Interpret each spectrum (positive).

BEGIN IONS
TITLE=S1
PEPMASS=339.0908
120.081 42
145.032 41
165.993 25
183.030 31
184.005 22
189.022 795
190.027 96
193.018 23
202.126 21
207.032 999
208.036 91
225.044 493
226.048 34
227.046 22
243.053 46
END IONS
Reads as siloxane background ion. Estimated probability 0.95. Observed at 273 s.

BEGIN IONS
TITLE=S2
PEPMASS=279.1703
69.069 111 C5H9+
86.096 999 C5H12N+ (loss of C10H11NO3)
87.100 95
92.050 76 C6H6N+ (loss of C9H17NO3)
103.055 45 C8H7+ (loss of C7H16N2O3)
107.047 90
108.043 199
110.070 40
120.056 40
120.081 713 C8H10N+ (loss of C7H13NO3)
123.079 43
124.087 484
125.071 52 C6H9N2O+ (loss of C9H14O2)
125.095 49
129.099 66
130.064 39
131.129 42
149.072 44
156.012 123
166.086 86 C9H12NO2+ (loss of C6H11NO)
167.085 45 C13H11+ (loss of C2H12N2O3)
178.079 45
186.033 129
204.045 273
213.116 138 C14H15NO+•
219.082 37
236.080 36
253.077 38
END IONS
Tentatively H-Ile-Phe, CCC(C)C(N)C(=O)NC(Cc1ccccc1)C(=O)O or a related isomer (C15H22N2O3, [M+H]+). Class: Carboxylic acids and derivatives. Estimated probability 0.56. Observed at 216 s.
Structure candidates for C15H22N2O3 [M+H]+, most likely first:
- 26% H-Ile-Phe, CCC(C)C(N)C(=O)NC(Cc1ccccc1)C(=O)O
- 7% H-Leu-Phe-OH, CC(C)CC(N)C(=O)NC(Cc1ccccc1)C(=O)O
- 67% none of these

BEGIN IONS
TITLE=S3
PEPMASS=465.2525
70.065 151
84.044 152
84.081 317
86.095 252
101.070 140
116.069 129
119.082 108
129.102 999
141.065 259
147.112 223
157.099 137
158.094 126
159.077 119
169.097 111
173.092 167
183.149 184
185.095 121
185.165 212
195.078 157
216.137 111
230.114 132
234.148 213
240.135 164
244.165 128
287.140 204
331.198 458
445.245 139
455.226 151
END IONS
Mass differences fit HF to 445.245. Fragments with one fitting formula: 173.092 C7H13N2O3+, 159.077 C6H11N2O3+, 129.102 C6H13N2O+, 119.082 C4H11N2O2+, 84.081 C5H10N+, 84.044 C4H6NO+, 70.065 C4H8N+. Observed at 194 s.

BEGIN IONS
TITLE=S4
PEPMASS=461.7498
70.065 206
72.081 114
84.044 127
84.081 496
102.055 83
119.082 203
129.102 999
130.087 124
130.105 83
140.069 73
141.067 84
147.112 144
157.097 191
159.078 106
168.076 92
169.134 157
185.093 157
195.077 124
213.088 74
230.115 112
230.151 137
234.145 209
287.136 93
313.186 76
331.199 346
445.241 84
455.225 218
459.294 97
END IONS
Fragments with one fitting formula: 169.134 C9H17N2O+, 157.097 C7H13N2O2+, 147.112 C6H15N2O2+, 130.087 C6H12NO2+, 129.102 C6H13N2O+, 119.082 C4H11N2O2+, 102.055 C4H8NO2+, 84.081 C5H10N+, 84.044 C4H6NO+, 72.081 C4H10N+, 70.065 C4H8N+. Observed at 189 s.

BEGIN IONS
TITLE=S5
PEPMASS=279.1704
86.097 224 C5H12N+ (loss of C10H11NO3)
93.070 22
103.053 87 C8H7+ (loss of C7H16N2O3)
120.080 999 C8H10N+ (loss of C7H13NO3)
121.085 107
166.088 43
END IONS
Tentatively H-Phe-Leu-OH, CC(C)CC(NC(=O)C(N)Cc1ccccc1)C(=O)O or a related isomer (C15H22N2O3, [M+H]+). Class: Carboxylic acids and derivatives. Estimated probability 0.55. Observed at 222 s.

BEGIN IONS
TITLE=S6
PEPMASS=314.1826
70.064 331 C4H8N+
84.044 194 C4H6NO+
84.080 133 C5H10N+
86.097 186 C5H12N+
91.054 145 C7H7+
104.051 116
110.071 230 C5H8N3+
116.070 277 C5H10NO2+ (loss of C8H14N4O2)
119.048 151 C6H5N3+•
120.083 124
125.070 154
130.090 144
136.074 413 C6H8N4+•
157.110 126
158.092 326 C6H12N3O2+ (loss of C7H12N2O2)
167.082 115 C8H11N2O2+ (loss of C5H13N3O2)
175.119 999 C6H15N4O2+ (loss of C7H9NO2)
176.121 125
191.120 121
195.077 185 C9H11N2O3+ (loss of C4H13N3O)
197.128 391 C10H17N2O2+ (loss of C3H7N3O2)
198.120 107
200.121 142
205.112 111
271.179 142
288.201 313
298.188 264
306.111 150
END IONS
Tentative composition C13H24N5O4+. The call may need more than this one scan. Estimated probability 0.57. Observed at 181 s.

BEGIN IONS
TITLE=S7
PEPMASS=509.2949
74.061 57
84.079 56
86.096 476 C5H12N+
101.071 101 C4H9N2O+
120.079 247
129.102 104 C6H13N2O+
136.076 149 C8H10NO+
141.102 62 C7H13N2O+
142.123 118 C8H16NO+
143.121 56
159.090 52
169.098 89 C8H13N2O2+
169.134 78 C9H17N2O+
173.126 137
182.083 112
186.086 52
187.144 999 C9H19N2O2+
188.071 67 C11H10NO2+
188.145 162
205.100 83
207.112 57 C11H15N2O2+
215.140 500 C10H19N2O3+
233.151 70
235.107 79 C12H15N2O3+
249.125 109
277.115 90 C9H17N4O6+
283.132 68
295.164 127 C15H23N2O4+
END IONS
C25H41N4O7+; most likely C25H40N4O7 as [M+H]+. No structure assigned. Estimated probability 0.86. Observed at 225 s.

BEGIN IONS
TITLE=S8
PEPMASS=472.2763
70.065 120 C4H8N+
86.097 179 C5H12N+
128.073 70
129.102 106 C6H13N2O+
136.076 114 C8H10NO+
143.119 53
153.104 50
155.080 54
157.134 186 C8H17N2O+
166.061 107 C7H8N3O2+
171.113 81 C8H15N2O2+
173.089 58
175.116 53
181.098 92 C9H13N2O2+
185.094 80
185.127 143
187.108 999 C8H15N2O3+
188.112 119
195.077 262 C9H11N2O3+
199.103 82 C4H15N4O5+
201.130 51
223.071 484 C10H11N2O4+
224.074 53
270.147 68
286.180 50 C18H24NO2+ (loss of C3H14N4O5)
288.154 72 C12H22N3O5+ (loss of C9H16N2O2)
294.144 78 C14H20N3O4+ (loss of C7H18N2O3)
322.139 54
END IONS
C21H38N5O7+; most likely C21H37N5O7 as [M+H]+. No structure assigned. Class: Polypeptides. This scan alone may not settle the call. Estimated probability 0.88. Observed at 195 s.

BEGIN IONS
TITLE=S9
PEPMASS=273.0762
77.039 33
95.049 288 C6H7O+ (loss of C9H6O4)
96.052 27
107.049 310 C7H7O+ (loss of C8H6O4)
121.029 91 C7H5O2+ (loss of C8H8O3)
121.064 60 C8H9O+ (loss of C7H4O4)
123.044 999 C7H7O2+ (loss of C8H6O3)
124.047 50
133.065 29
151.039 366 C8H7O3+ (loss of C7H6O2)
152.041 44
153.018 243 C7H5O4+ (loss of C8H8O)
154.021 26
157.064 33
179.034 431 C9H7O4+ (loss of C6H6O)
180.037 48
181.066 73
199.076 78 C13H11O2+ (loss of C2H2O3)
209.060 25
225.055 204 C14H9O3+ (loss of CH4O2)
226.059 51
227.070 402 C14H11O3+ (loss of CH2O2)
228.075 55
237.055 24
245.079 28
255.066 231 C15H11O4+ (loss of H2O)
256.067 45
273.075 84 C15H13O5+ precursor
END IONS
Tentatively BIDD:ER0071, O=C1c2c(O)cc(O)cc2OCC1c1ccc(O)cc1 (C15H12O5, [M+H]+). Class: Isoflavonoids. Estimated probability 0.51. Observed at 284 s.
Structure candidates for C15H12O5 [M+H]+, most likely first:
- 51% BIDD:ER0071, O=C1c2c(O)cc(O)cc2OCC1c1ccc(O)cc1
- 18% 6-Hydroxydihydrodaidzein, O=C1c2cc(O)c(O)cc2OCC1c1ccc(O)cc1
- 5% 8-Hydroxydihydrodaidzein, O=C1c2ccc(O)c(O)c2OCC1c1ccc(O)cc1
- 4% 7,8-dihydroxy-3-(4-hydroxyphenyl)-3,4-dihydrochromen-2-one, O=C1Oc2c(ccc(O)c2O)CC1c1ccc(O)cc1
- 22% none of these

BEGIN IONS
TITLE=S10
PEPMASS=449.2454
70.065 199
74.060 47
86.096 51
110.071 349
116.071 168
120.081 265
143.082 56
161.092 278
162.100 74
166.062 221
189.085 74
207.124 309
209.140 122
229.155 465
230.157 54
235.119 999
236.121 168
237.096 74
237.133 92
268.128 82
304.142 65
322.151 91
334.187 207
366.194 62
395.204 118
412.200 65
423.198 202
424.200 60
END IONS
Reads as magnesium adduct ion (MgC17H37N4O8+). Estimated probability 0.81. Observed at 245 s.

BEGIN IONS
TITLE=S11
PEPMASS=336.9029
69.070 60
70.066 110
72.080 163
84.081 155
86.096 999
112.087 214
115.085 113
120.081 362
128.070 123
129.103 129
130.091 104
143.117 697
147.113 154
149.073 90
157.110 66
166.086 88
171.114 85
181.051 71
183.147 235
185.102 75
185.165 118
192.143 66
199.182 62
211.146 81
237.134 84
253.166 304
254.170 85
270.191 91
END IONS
Fragments with one fitting formula: 128.070 C6H10NO2+, 112.087 C5H10N3+, 86.096 C5H12N+, 84.081 C5H10N+, 72.080 C4H10N+, 70.066 C4H8N+, 69.070 C5H9+. Observed at 235 s.

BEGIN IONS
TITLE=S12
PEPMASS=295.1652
69.070 124 C5H9+
70.065 142 C4H8N+
84.081 360 C5H10N+
86.096 999 C5H12N+
87.098 124
107.049 90 C7H7O+ (loss of C8H16N2O3)
110.070 198
116.070 96 C5H10NO2+ (loss of C10H13NO2)
119.050 102 C8H7O+ (loss of C7H16N2O3)
120.081 193 C8H10N+ (loss of C7H13NO4)
122.096 72 C8H12N+ (loss of C7H11NO4)
123.044 211 C7H7O2+ (loss of C8H16N2O2)
129.100 111
130.066 83
130.085 110
136.075 627 C8H10NO+ (loss of C7H13NO3)
147.040 77 C4H7N2O4+ (loss of C11H16)
147.111 65
156.075 64
159.092 82 C10H11N2+ (loss of C5H12O4)
165.053 208
170.057 110 C8H10O4+•
171.113 64 C8H15N2O2+ (loss of C7H8O2)
175.122 74
182.080 87 C9H12NO3+ (loss of C6H11NO)
182.131 95
194.039 63
215.139 72 C10H19N2O3+ (loss of C5H4O)
END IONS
Tentatively H-Leu-Tyr-OH, CC(C)CC(N)C(=O)NC(Cc1ccc(O)cc1)C(=O)O or a related isomer (C15H22N2O4, [M+H]+). Class: Carboxylic acids and derivatives. Estimated probability 0.53. Observed at 186 s.
Structure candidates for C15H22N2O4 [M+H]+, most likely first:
- 53% H-Leu-Tyr-OH, CC(C)CC(N)C(=O)NC(Cc1ccc(O)cc1)C(=O)O
- 9% Ile-Tyr, CCC(C)C(N)C(=O)NC(Cc1ccc(O)cc1)C(=O)O
- 38% none of these

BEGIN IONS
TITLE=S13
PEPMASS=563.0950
149.135 41
184.074 48
271.061 526 C15H11O5+
272.063 52
273.105 42
291.117 48 C23H15+
293.043 999 C15H10NaO5+
294.046 245
295.050 64
309.007 129
310.007 42
345.034 83
363.040 208
445.226 44
446.235 42
463.233 108
561.341 88
END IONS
The ion is C30H20NaO10+. This scan alone may not settle the call. Estimated probability 0.97. Observed at 294 s.

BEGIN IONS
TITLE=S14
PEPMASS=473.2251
70.065 23
116.071 159 C5H10NO2+
122.059 25
161.071 28
166.050 22
179.082 25
195.077 745 C9H11N2O3+
196.079 75
213.088 42
223.072 999 C10H11N2O4+
224.074 141
232.144 37
241.082 21
294.144 111 C14H20N3O4+ (loss of C6H13NO5)
295.147 21
322.140 82 C15H20N3O5+ (loss of C5H13NO4)
END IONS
Tentative composition C20H33N4O9+. Another ion of the same compound would help confirm this. Estimated probability 0.51. Observed at 187 s.

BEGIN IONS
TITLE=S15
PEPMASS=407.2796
95.085 223 C7H11+
105.070 178 C8H9+
107.084 287
109.101 170 C8H13+
119.085 222 C9H11+
121.101 195 C9H13+
131.085 222 C10H11+
133.100 191
143.086 221 C11H11+
145.101 353 C11H13+
147.119 404
157.101 308 C12H13+
159.117 375 C12H15+
161.133 174 C12H17+
187.149 244
197.133 699 C15H17+
211.146 234
213.165 707 C16H21+ (loss of C8H18O5)
214.169 190
215.143 207 C15H19O+ (loss of C9H20O4)
231.175 160 C16H23O+ (loss of C8H16O4)
243.139 234
307.242 658 C23H31+ (loss of CH8O5)
308.243 212
325.257 339
335.237 505 C24H31O+ (loss of H8O4)
353.249 999
354.249 215
END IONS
[M+H]+ of C24H38O5, probably 3-alpha-7-beta-12-keto, CC(CCC(=O)O)C1CCC2C3C(O)CC4CC(O)CCC4(C)C3CC(=O)C12C. Class: Steroids and steroid derivatives. Estimated probability 0.77. Observed at 295 s.
Structure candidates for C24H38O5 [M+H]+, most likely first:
- 77% 3-alpha-7-beta-12-keto, CC(CCC(=O)O)C1CCC2C3C(O)CC4CC(O)CCC4(C)C3CC(=O)C12C
- 3% CC(CCC(=O)O)C1CC(=O)C2C3CCC4CC(O)CCC4(C)C3CC(O)C12C
- 20% none of these

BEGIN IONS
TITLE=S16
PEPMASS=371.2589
95.086 139 C7H11+
105.070 214 C8H9+
107.085 494 C8H11+
119.085 493 C9H11+
121.101 186 C9H13+
131.086 230 C10H11+
133.101 568 C10H13+
145.101 396 C11H13+
147.117 507 C11H15+
157.101 220 C12H13+
159.117 399 C12H15+
161.133 303 C12H17+
171.117 242 C13H15+
173.132 194 C13H17+ (loss of C11H18O3)
183.118 170 C14H15+ (loss of C10H20O3)
185.132 368 C14H17+ (loss of C10H18O3)
187.150 268
199.148 377 C15H19+ (loss of C9H16O3)
207.138 149 C13H19O2+ (loss of C11H16O)
211.149 376 C16H19+ (loss of C8H16O3)
213.163 380 C16H21+ (loss of C8H14O3)
225.164 249 C17H21+ (loss of C7H14O3)
231.175 250 C16H23O+ (loss of C8H12O2)
247.170 614 C16H23O2+ (loss of C8H12O)
259.170 185 C17H23O2+ (loss of C7H12O)
261.186 564 C17H25O2+ (loss of C7H10O)
355.263 999
356.267 223
END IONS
The ion is C24H35O3+. Class: Steroids and steroid derivatives. Estimated probability 1.00. Observed at 307 s.

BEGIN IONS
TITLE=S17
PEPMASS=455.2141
70.065 58 C4H8N+
84.081 56 C5H10N+
86.096 44 C5H12N+
110.068 31
116.071 167 C5H10NO2+
117.072 31
120.082 34
129.103 56 C6H13N2O+
130.086 33
136.076 46 C8H10NO+
155.084 68
161.071 31
166.052 49
167.082 42 C8H11N2O2+
173.093 37
195.076 777 C9H11N2O3+
196.081 119
197.094 42
213.091 34
223.071 999 C10H11N2O4+
224.075 95
227.101 30
232.143 49
244.136 58
254.109 38
294.144 111 C14H20N3O4+ (loss of C6H11NO4)
322.141 38
455.215 31 C20H31N4O8+ precursor
END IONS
Tentative composition C20H31N4O8+. The call may need more than this one scan. Estimated probability 0.61. Observed at 188 s.

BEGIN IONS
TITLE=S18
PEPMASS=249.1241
84.080 103 C5H10N+ (loss of C8H7NO3)
86.097 153 C5H12N+ (loss of C8H5NO3)
110.071 89
118.066 91 C8H8N+ (loss of C5H9NO3)
130.062 82
130.085 105
132.080 84 C9H10N+ (loss of C4H7NO3)
141.070 75 C11H9+ (loss of C2H8N2O3)
143.074 218
144.081 999 C10H10N+ (loss of C3H7NO3)
145.084 91
154.065 88 C11H8N+ (loss of C2H9NO3)
155.073 89
156.078 121
158.096 491 C11H12N+ (loss of C2H5NO3)
159.101 106
160.075 127 C10H10NO+ (loss of C3H7NO2)
167.075 170
168.081 735 C12H10N+ (loss of CH7NO3)
169.086 178
170.097 81 C12H12N+ (loss of CH5NO3)
172.076 585 C11H10NO+ (loss of C2H7NO2)
174.090 77
183.070 110
196.076 287 C13H10NO+ (loss of 2 H2O + NH3)
202.088 82
214.087 225 C13H12NO2+ (loss of H2O + NH3)
232.097 117 C13H14NO3+ (loss of NH3)
END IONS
C13H17N2O3+; most likely C13H16N2O3 as [M+H]+. No structure assigned. Estimated probability 0.81. Observed at 188 s.
Structure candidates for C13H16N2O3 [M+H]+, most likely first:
- 26% 2-amino-3-[2-(2-hydroxyethyl)-1H-indol-3-yl]propanoic acid, NC(Cc1c(CCO)[nH]c2ccccc12)C(=O)O
- 6% NC(CC12COCC1Nc1ccccc12)C(=O)O
- 4% NC(CC12CCOC1Nc1ccccc12)C(=O)O
- 4% NC(CC12OCCC1Nc1ccccc12)C(=O)O
- 60% none of these

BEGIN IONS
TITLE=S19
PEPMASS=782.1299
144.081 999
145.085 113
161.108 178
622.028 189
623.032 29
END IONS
Fragments with one fitting formula: 161.108 C10H13N2+, 144.081 C10H10N+. Observed at 182 s.

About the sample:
Species named by the depositors: Acinonyx jubatus
Instrument: maXis
Preparation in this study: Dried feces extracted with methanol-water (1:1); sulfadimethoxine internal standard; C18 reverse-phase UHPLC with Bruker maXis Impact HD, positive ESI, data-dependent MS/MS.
Method: C18 positive ESI maXis
Data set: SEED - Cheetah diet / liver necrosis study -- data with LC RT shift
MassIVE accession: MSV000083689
